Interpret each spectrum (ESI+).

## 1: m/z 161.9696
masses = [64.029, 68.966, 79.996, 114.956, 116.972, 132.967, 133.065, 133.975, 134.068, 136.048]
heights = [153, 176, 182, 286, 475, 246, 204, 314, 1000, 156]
Likely inorganic or metal-containing ion. Confidence 0.80. CE 30.

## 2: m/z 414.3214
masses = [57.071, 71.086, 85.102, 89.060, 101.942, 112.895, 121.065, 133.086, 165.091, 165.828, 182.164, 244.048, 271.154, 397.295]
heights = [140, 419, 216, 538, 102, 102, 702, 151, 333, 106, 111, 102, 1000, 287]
Ion C23H44NO5+, likely [M+NH4]+ of C23H40O5; structure open. Confidence 0.94. CE 30.
Peaks: 165.091: C10H13O2+; 121.065: C8H9O+; 85.102: C6H13+; 71.086: C5H11+; 57.071: C4H9+
Candidates for C23H40O5 [M+NH4]+, with the chance of each: CCCCCCC(C)(C)c1ccc(OCCOCCOCCOCCO)cc1 (0.30); none of these (0.70)

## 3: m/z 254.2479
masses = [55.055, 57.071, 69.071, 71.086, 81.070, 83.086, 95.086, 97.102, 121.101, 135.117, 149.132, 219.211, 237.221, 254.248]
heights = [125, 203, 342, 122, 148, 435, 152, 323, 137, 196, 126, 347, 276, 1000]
Ion C16H32NO+, likely [M+H]+ of C16H31NO; structure open. Likely class: Fatty Acyls. Confidence 0.75. CE 30.
Peaks: 254.248: C16H32NO+ precursor; 237.221: C16H29O+; 219.211: C16H27+; 135.117: C10H15+; 121.101: C9H13+; 97.102: C7H13+; 95.086: C7H11+; 83.086: C6H11+; 81.070: C6H9+; 71.086: C5H11+; 69.071: C5H9+; 57.071: C4H9+; 55.055: C4H7+

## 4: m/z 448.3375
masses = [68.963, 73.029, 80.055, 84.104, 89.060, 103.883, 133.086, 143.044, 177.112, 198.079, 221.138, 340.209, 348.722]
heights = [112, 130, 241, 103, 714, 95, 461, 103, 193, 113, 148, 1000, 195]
Small ions: 133.086 C6H13O3+, 89.060 C4H9O2+, 73.029 C3H5O2+. Commonly read as 133.086 (polyethylene glycol unit), 89.060 (polyethylene glycol unit), though other structures fit. CE 30.

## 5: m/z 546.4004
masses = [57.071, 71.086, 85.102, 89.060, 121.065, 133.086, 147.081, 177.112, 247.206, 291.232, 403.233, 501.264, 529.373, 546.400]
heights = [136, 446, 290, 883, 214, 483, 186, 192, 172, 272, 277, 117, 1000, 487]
Composition C29H56NO8+; not identified further. Likely class: Phenol ethers. Confidence 1.00. CE 30.
Peaks: 546.400: C29H56NO8+ precursor; 403.233: C20H35O8+; 247.206: C17H27O+; 147.081: C10H11O+; 121.065: C8H9O+; 85.102: C6H13+; 71.086: C5H11+; 57.071: C4H9+

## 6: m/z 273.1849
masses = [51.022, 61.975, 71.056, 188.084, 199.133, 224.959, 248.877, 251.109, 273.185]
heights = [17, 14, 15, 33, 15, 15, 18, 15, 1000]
Tentative composition C18H25O2+. CE 30.

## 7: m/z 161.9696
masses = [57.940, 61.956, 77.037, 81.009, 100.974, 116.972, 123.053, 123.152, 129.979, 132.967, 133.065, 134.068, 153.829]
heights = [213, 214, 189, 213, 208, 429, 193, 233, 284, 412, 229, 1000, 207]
Likely inorganic or metal-containing ion. This scan alone may not settle the call. Confidence 0.78. CE 30.

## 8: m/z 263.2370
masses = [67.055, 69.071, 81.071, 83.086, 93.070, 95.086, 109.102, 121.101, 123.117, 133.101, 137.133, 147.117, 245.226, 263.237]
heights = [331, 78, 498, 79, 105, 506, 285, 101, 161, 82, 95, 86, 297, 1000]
Composition C18H31O+; not identified further. Likely class: Fatty Acyls. Confidence 1.00. CE 30.
Peaks: 263.237: C18H31O+ precursor; 245.226: C18H29+; 147.117: C11H15+; 137.133: C10H17+; 133.101: C10H13+; 123.117: C9H15+; 121.101: C9H13+; 109.102: C8H13+; 95.086: C7H11+; 93.070: C7H9+; 83.086: C6H11+; 81.071: C6H9+; 69.071: C5H9+; 67.055: C5H7+

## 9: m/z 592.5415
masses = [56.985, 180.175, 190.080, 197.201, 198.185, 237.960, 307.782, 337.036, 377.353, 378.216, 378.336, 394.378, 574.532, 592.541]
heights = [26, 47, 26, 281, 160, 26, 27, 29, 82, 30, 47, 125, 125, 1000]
Tentatively 1,14,27-triazacyclononatriacontane-2,15,28-trione, O=C1CCCCCCCCCCCNC(=O)CCCCCCCCCCCNC(=O)CCCCCCCCCCCN1 (C36H69N3O3, [M+H]+). Confidence 0.52. CE 30.
Peaks: 592.541: C36H70N3O3+ precursor; 574.532: C36H68N3O2+; 377.353: C24H45N2O+; 198.185: C12H24NO+; 197.201: C12H25N2+; 180.175: C12H22N+
Candidates for C36H69N3O3 [M+H]+, with the chance of each: 1,14,27-triazacyclononatriacontane-2,15,28-trione, O=C1CCCCCCCCCCCNC(=O)CCCCCCCCCCCNC(=O)CCCCCCCCCCCN1 (0.52); none of these (0.48)

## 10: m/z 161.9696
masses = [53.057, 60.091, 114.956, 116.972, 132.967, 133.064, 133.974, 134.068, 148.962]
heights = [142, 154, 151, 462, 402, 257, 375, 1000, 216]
Likely inorganic or metal-containing ion. Confidence 0.80. CE 30.

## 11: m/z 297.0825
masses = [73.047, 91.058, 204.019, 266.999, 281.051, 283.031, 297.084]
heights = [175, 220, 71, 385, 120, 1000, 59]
Probably not a sample metabolite as such: iron adduct ion, FeC10H25O4S+. Confidence 0.68. CE 30.

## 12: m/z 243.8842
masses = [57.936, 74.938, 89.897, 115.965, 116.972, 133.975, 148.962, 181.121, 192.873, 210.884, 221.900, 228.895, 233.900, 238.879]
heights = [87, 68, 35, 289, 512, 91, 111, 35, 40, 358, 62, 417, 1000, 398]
Likely inorganic or metal-containing ion. Confidence 0.80. CE 30.

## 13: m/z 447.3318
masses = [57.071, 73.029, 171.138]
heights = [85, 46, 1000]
[M+H]+ of C24H46O7; probably Tetraethylene glycol di(2-ethylhexanoate), CCCCC(CC)C(=O)OCCOCCOCCOCCOC(=O)C(CC)CCCC or a near isomer. Likely class: Fatty Acyls. Confidence 0.72. CE 30.
Peaks: 171.138: C10H19O2+; 73.029: C3H5O2+; 57.071: C4H9+
Candidates for C24H46O7 [M+H]+, with the chance of each: Tetraethylene glycol di(2-ethylhexanoate), CCCCC(CC)C(=O)OCCOCCOCCOCCOC(=O)C(CC)CCCC (0.48); 2-[2-[2-(2-octanoyloxyethoxy)ethoxy]ethoxy]ethyl octanoate, CCCCCCCC(=O)OCCOCCOCCOCCOC(=O)CCCCCCC (0.06); CC(C)CCCCC(=O)OCCOCCOCCOCCOC(=O)CCCCC(C)C (0.03); none of these (0.43)

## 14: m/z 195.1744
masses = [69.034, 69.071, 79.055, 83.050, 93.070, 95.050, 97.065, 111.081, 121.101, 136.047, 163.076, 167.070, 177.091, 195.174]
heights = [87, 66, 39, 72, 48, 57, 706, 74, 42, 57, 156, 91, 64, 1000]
Ion C13H23O+, likely [M+H]+ of C13H22O; structure open. Confidence 0.72. CE 30.
Peaks: 195.174: C13H23O+ precursor; 121.101: C9H13+; 111.081: C7H11O+; 97.065: C6H9O+; 95.050: C6H7O+; 93.070: C7H9+; 83.050: C5H7O+; 79.055: C6H7+; 69.071: C5H9+; 69.034: C4H5O+

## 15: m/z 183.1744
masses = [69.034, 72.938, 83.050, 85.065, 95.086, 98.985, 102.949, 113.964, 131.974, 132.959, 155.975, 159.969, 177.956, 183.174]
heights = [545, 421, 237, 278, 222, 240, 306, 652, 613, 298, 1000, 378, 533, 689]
Ion C12H23O+, likely [M+H]+ of C12H22O; structure open. Much of the strong signal is not assigned to this ion. CE 30.

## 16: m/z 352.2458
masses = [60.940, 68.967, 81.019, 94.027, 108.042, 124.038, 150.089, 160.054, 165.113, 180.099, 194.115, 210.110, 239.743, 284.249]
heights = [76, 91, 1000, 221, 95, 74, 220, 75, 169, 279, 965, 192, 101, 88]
Ion C18H35NNaO4+, likely [M+Na]+ of C18H35NO4; structure open. Confidence 0.76. CE 30.
Peaks: 210.110: C9H17NNaO3+; 194.115: C9H17NNaO2+; 180.099: C8H15NNaO2+; 165.113: C7H17O4+; 150.089: C7H13NNaO+; 124.038: C4H7NNaO2+; 108.042: C4H7NNaO+; 94.027: C3H5NNaO+; 81.019: CH5O4+
Candidates for C18H35NO4 [M+Na]+, with the chance of each: CCCCCCCCC1OOC(CCCCCCCC(N)=O)O1 (in silico) (0.19); none of these (0.81)

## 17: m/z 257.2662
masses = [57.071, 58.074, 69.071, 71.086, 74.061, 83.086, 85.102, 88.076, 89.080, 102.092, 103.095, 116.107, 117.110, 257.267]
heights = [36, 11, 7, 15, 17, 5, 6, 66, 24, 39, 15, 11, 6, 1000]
No annotation. CE 30.

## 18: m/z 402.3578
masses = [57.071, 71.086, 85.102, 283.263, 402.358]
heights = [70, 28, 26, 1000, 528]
Composition C23H48NO4+; not identified further. CE 30.

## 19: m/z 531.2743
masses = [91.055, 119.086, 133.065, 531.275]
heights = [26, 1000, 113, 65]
Small ions: 133.065 C9H9O+, 119.086 C9H11+. Ranked ion formulas (unconfirmed): C25H43N2O8S+ (100% of fragment height). CE 30.

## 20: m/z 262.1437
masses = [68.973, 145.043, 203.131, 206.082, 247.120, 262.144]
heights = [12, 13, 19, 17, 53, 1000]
Ion C15H20NO3+, likely [M+H]+ of C15H19NO3; structure open. Confidence 0.74. CE 30.
Peaks: 262.144: C15H20NO3+ precursor; 247.120: C14H17NO3+•; 206.082: C11H12NO3+; 203.131: C13H17NO+•

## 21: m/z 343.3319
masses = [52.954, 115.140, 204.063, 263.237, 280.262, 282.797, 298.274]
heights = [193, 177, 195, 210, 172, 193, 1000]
Ion C20H43N2O2+, likely [M+H]+ of C20H42N2O2; structure open. CE 30.

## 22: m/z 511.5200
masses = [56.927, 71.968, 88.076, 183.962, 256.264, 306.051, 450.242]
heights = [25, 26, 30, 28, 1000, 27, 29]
Tentative composition C32H67N2O2+. Confidence 0.81. CE 30.
Peaks: 256.264: C16H34NO+

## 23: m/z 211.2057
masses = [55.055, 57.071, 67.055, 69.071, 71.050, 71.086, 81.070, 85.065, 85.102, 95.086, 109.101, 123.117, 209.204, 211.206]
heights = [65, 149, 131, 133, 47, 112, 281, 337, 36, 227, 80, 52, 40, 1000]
Tentatively Myristic acid, CCCCCCCCCCCCCC(=O)O or a related isomer (C14H28O2, [M+H-H2O]+). Likely class: Fatty Acyls. Confidence 0.64. CE 30.
Peaks: 123.117: C9H15+; 109.101: C8H13+; 95.086: C7H11+; 85.102: C6H13+; 85.065: C5H9O+; 81.070: C6H9+; 71.086: C5H11+; 71.050: C4H7O+; 69.071: C5H9+; 67.055: C5H7+; 57.071: C4H9+; 55.055: C4H7+
Candidates for C14H28O2 [M+H-H2O]+, with the chance of each: Myristic acid, CCCCCCCCCCCCCC(=O)O (0.64); 2-hydroxytetradecan-5-one, CCCCCCCCCC(=O)CCC(C)O (0.08); 1-hydroxytetradecan-4-one, CCCCCCCCCCC(=O)CCCO (0.05); none of these (0.23)

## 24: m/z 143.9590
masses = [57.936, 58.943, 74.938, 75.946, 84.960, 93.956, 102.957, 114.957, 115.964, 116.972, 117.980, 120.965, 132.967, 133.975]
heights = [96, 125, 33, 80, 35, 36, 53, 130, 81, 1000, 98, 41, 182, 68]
Likely inorganic or metal-containing ion. Confidence 0.80. CE 30.

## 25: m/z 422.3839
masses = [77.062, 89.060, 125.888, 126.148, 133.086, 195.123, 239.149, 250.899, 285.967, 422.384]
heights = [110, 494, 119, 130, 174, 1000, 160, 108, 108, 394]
Ion C23H52NO5+, likely [M+NH4]+ of C23H48O5; structure open. Confidence 0.89. CE 30.
Peaks: 422.384: C23H52NO5+ precursor; 195.123: C8H19O5+
Candidates for C23H48O5 [M+NH4]+, with the chance of each: 2-[2-[2-(2-pentadecoxyethoxy)ethoxy]ethoxy]ethanol, CCCCCCCCCCCCCCCOCCOCCOCCOCCO (0.48); none of these (0.52)

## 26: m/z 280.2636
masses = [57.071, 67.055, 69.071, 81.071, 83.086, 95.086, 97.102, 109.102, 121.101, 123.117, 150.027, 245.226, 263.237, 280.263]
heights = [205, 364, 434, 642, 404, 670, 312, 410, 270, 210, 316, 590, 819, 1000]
Composition C18H34NO+; not identified further. Likely class: Fatty Acyls. Confidence 1.00. CE 30.
Peaks: 280.263: C18H34NO+ precursor; 245.226: C18H29+; 123.117: C9H15+; 121.101: C9H13+; 109.102: C8H13+; 97.102: C7H13+; 95.086: C7H11+; 83.086: C6H11+; 81.071: C6H9+; 69.071: C5H9+; 67.055: C5H7+; 57.071: C4H9+

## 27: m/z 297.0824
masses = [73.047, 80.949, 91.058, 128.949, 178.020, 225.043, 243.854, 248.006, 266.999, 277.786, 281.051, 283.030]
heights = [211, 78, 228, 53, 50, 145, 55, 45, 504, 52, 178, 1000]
Probably not a sample metabolite as such: iron adduct ion, FeC10H25O4S+. Confidence 0.68. CE 30.

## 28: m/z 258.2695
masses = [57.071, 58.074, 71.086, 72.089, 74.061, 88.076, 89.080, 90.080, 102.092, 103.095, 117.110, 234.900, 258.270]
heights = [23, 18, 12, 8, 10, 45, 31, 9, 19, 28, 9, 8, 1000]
No confident match or formula. CE 30.

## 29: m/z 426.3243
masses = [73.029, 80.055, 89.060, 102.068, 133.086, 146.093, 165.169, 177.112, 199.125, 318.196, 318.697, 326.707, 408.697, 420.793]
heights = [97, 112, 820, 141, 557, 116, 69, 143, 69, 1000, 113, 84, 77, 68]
Small ions: 133.086 C6H13O3+, 89.060 C4H9O2+, 73.029 C3H5O2+. Commonly read as 133.086 (polyethylene glycol unit), 89.060 (polyethylene glycol unit), though other structures fit. CE 30.
